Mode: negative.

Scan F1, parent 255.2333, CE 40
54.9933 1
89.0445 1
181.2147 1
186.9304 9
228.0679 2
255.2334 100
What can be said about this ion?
Best ion formula, uncertain: C16H31O2-. Retention time: 11.0 min.

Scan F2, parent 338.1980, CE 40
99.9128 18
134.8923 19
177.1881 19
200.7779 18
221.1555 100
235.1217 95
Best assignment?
Composition C18H28NO5-; not identified further. This scan alone may not settle the call. Retention time: 11.0 min.
Peaks:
  221.1555 = C14H21O2-
  235.1217 = C13H17NO3-•

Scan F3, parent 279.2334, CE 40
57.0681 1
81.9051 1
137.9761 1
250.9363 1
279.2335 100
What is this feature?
Best ion formula, uncertain: C18H31O2-. Retention time: 11.0 min.

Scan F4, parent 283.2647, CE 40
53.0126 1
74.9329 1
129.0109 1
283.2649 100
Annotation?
Best ion formula, uncertain: C18H35O2-. Retention time: 11.1 min.

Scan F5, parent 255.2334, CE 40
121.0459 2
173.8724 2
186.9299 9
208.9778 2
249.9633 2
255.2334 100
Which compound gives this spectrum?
Best ion formula, uncertain: C16H31O2-. Retention time: 11.0 min.

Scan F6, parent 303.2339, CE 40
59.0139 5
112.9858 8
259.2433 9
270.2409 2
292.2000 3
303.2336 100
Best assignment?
C20H31O2-; most likely C20H32O2 as [M-H]-. No structure assigned. Class: Fatty Acyls. Retention time: 11.0 min.
Peaks:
  59.0139 = C2H3O2-
  259.2433 = C19H31- (CO2 lost)
  303.2336 = precursor

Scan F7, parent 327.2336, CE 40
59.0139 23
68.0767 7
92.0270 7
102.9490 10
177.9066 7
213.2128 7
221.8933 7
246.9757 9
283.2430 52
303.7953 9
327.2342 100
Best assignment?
C22H31O2-; most likely C22H32O2 as [M-H]-. No structure assigned. Retention time: 11.0 min.
Peaks:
  59.0139 = C2H3O2-
  92.0270 = C6H4O-•
  283.2430 = C21H31- (CO2 lost)
  327.2342 = precursor

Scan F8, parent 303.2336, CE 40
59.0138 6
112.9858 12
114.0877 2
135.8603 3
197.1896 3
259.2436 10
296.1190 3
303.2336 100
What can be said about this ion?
Best ion formula, uncertain: C20H31O2-. Retention time: 11.1 min.

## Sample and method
Species: Homo sapiens
Instrument: Thermo Q Exactive HF-X Orbitrap
Preparation in this study: Cells extracted with methanol:acetonitrile:water (2:2:1), dried, reconstituted in 50% methanol; UPLC BEH C18, positive and negative ESI, Q Exactive HF-X, full scan 70-1050 m/z with data-dependent MS/MS.
This injection: material: monocytes (cultured cells); method: reversed phase C18, negative mode; treatment: untreated control; chromatography: Reversed phase; ACQUITY UPLC BEH C18 (100 x 2.1mm,1.7um); sample source: Cultured cells
Data set: Lactate activates trained immunity by fueling the tricarboxylic acid cycle and regulating histone lactylation
